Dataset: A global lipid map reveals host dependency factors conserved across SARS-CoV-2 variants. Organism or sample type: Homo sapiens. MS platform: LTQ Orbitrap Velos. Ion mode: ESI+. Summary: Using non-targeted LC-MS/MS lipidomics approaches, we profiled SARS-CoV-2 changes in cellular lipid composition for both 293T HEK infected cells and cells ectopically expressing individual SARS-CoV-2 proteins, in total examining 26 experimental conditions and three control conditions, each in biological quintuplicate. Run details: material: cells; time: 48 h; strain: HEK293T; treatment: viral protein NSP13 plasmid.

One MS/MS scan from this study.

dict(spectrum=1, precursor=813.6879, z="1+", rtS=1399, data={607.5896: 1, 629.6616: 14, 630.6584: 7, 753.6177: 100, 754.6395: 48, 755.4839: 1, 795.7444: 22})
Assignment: Lipid SM 42:2;O2 (C47H93N2O6P, [M+H]+); chains and positions are not fixed. A better scan would help confirm this.
Peak formulas, by exact mass: m/z 629.6616 C44H85O+ (loss of C3H9N2O5P) | m/z 630.6584 C43H84NO+ (loss of C4H10NO5P) | m/z 753.6177 C45H86O6P+ (loss of C2H8N2)
